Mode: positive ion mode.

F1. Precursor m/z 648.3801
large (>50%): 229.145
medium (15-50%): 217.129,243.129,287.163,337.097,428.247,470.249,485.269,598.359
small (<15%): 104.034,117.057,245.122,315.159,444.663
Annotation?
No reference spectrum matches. Formula: undetermined. It comes off at 318 s.

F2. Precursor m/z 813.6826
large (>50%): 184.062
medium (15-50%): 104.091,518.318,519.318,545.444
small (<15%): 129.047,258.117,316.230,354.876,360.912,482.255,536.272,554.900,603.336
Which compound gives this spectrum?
Ion formula C47H94N2O6P+; adduct and structure open. A better scan would help confirm this. It comes off at 408 s.

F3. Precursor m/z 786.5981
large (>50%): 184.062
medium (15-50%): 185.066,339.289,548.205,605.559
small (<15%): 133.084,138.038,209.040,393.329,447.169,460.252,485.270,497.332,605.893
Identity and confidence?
Ion formula probably C44H85NO8P+. It comes off at 410 s.

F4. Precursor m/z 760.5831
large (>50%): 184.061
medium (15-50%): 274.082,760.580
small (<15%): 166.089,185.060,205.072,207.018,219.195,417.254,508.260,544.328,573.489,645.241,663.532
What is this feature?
Ion formula probably C42H83NO8P+. It comes off at 421 s.
Peak formulas, by exact mass: 185.060 = C12H9O2+; 219.195 = C12H27O3+; 417.254 = C25H38O3P+; 663.532 = C37H76O7P+ (loss of C5H7NO); 760.580 = C42H83NO8P+ precursor

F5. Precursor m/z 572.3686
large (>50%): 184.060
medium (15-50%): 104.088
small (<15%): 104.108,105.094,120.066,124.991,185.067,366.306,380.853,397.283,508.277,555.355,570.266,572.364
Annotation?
Ion formula probably C30H55NO7P+. A better scan would help confirm this. It comes off at 422 s.
Peak formulas, by exact mass: 104.108 = C5H14NO+; 120.066 = C4H10NO3+; 185.067 = C8H11NO4+•

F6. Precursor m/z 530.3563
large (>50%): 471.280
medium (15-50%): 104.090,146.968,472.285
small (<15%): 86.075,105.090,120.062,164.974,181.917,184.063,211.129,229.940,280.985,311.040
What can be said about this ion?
Ion formula probably C26H54NNaO6P+. It comes off at 425 s.

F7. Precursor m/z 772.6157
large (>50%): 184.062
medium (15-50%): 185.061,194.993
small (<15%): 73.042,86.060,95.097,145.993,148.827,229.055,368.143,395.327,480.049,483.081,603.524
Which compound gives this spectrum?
Ion formula probably C44H87NO7P+. A better scan would help confirm this. It comes off at 431 s.

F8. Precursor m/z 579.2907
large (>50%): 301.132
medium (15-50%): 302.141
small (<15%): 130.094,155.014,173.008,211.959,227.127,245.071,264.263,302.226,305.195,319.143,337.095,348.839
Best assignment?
Ion formula probably C32H44NaO8+. Another ion of the same compound would help confirm this. Some main peaks are unassigned, so the spectrum may be mixed. It comes off at 437 s.

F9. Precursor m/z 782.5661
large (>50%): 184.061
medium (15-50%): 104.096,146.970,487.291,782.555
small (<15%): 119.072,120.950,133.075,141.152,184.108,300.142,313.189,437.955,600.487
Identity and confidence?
Ion formula C44H81NO8P+; adduct and structure open. A better scan would help confirm this. It comes off at 445 s.

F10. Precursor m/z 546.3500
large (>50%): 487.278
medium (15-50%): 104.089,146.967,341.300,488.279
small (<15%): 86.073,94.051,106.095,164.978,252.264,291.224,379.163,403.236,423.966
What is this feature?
Ion formula probably C26H54NNaO7P+. A better scan would help confirm this. It comes off at 446 s.

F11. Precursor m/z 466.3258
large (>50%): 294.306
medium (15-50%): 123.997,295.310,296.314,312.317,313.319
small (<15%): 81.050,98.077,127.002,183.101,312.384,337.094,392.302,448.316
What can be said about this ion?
Ion formula probably C23H49NO6P+. A better scan would help confirm this. It comes off at 452 s.

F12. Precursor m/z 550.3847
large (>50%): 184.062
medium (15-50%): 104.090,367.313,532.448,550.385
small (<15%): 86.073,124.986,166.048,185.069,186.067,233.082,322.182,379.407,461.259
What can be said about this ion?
Ion formula C28H57NO7P+; adduct and structure open. A better scan would help confirm this. It comes off at 452 s.

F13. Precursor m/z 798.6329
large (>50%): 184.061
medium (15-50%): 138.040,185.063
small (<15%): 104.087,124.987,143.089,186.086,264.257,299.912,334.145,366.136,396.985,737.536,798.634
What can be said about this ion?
Ion formula probably C46H89NO7P+. A better scan would help confirm this. It comes off at 457 s.

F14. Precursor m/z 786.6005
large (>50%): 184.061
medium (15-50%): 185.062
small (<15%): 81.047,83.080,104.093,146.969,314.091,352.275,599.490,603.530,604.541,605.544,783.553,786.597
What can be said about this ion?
Ion formula probably C44H85NO8P+. It comes off at 458 s.

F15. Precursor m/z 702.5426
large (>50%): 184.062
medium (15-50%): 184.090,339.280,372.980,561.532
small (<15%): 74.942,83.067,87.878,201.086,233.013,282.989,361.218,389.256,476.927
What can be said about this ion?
Ion formula probably C39H77NO7P+. A better scan would help confirm this. It comes off at 458 s.

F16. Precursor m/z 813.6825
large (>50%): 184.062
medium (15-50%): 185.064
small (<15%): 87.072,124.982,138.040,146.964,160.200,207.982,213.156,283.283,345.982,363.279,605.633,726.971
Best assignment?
Tentatively the lipid SM 42:2;O2 (C47H93N2O6P, [M+H]+). A better scan would help confirm this. It comes off at 468 s.
Peak formulas, by exact mass: 605.633 = C40H81N2O+

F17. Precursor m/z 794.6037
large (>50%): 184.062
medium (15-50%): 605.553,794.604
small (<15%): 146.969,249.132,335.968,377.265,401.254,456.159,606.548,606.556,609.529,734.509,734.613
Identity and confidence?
Ion formula probably C46H85NO7P+. A better scan would help confirm this. It comes off at 483 s.

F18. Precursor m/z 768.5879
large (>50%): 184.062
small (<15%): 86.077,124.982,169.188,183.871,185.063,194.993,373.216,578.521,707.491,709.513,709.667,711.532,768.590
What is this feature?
Ion formula probably C44H83NO7P+. A better scan would help confirm this. It comes off at 500 s.

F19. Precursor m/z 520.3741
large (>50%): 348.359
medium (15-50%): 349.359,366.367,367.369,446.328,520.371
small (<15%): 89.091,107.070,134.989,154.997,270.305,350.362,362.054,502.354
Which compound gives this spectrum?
Ion formula probably C27H55NO6P+. A better scan would help confirm this. It comes off at 504 s.

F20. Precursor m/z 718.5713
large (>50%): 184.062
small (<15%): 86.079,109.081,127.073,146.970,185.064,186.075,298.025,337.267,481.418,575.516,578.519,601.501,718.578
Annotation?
Ion formula C40H81NO7P+; adduct and structure open. A better scan would help confirm this. It comes off at 515 s.

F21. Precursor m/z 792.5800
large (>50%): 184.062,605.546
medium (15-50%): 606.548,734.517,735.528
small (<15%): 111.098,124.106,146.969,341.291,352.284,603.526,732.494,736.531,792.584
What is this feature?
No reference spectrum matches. Formula: undetermined. It comes off at 518 s.

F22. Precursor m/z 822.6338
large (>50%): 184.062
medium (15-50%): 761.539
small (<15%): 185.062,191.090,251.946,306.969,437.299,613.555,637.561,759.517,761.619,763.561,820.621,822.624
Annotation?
Ion formula probably C48H89NO7P+. A better scan would help confirm this. It comes off at 521 s.

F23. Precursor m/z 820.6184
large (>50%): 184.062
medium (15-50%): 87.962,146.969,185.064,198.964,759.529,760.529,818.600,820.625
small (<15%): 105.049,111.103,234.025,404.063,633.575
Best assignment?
Ion formula probably C48H87NO7P+. A better scan would help confirm this. It comes off at 527 s.

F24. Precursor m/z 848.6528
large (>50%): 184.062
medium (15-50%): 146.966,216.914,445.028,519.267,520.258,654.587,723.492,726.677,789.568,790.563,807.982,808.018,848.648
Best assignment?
Ion formula probably C50H91NO7P+. A better scan would help confirm this. It comes off at 534 s.

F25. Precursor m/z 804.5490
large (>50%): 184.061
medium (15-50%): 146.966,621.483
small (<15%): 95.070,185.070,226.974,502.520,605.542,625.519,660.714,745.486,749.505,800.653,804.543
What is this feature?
Ion C44H80NNaO8P+, likely [M+Na]+ of C44H80NO8P; structure open. It comes off at 538 s.
Peak formulas, by exact mass: 749.505 = C41H75NaO8P+ (loss of C3H5N); 804.543 = C44H80NNaO8P+ precursor

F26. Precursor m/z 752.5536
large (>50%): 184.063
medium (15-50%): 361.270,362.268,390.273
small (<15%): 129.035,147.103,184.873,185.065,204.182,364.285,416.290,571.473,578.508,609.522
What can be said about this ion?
Ion formula probably C43H79NO7P+. A better scan would help confirm this. It comes off at 553 s.

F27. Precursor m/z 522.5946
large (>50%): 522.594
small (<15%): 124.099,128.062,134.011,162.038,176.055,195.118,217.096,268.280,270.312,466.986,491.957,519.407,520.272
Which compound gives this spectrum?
Ion formula probably C36H76N+. A better scan would help confirm this. It comes off at 564 s.

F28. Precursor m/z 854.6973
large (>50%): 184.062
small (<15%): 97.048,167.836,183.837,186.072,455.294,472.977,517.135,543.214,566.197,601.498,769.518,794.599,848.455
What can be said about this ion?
Ion formula probably C50H97NO7P+. A better scan would help confirm this. It comes off at 566 s.
Peak formulas, by exact mass: 601.498 = C35H70O5P+

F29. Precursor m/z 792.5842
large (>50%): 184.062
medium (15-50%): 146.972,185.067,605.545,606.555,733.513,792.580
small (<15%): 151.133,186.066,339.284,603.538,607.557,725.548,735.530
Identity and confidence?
Tentatively the lipid PC O-38:6 (C46H82NO7P, [M+H]+). A better scan would help confirm this. It comes off at 581 s.
Peak formulas, by exact mass: 146.972 = C3H2NO4P+•; 606.555 = C35H77NO4P+; 725.548 = C42H78O7P+ (loss of C4H5N); 733.513 = C43H74O7P+ (loss of C3H9N); 735.530 = C43H76O7P+ (loss of C3H7N); 792.580 = C46H83NO7P+ precursor

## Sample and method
Species: Homo sapiens
MS platform: maXis
Preparation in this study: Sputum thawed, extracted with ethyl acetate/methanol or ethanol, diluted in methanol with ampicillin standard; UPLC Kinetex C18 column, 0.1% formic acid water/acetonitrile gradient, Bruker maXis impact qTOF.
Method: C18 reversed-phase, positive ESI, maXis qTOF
Material: sputum
Data set: Cross Sectional CF Sputum Samples
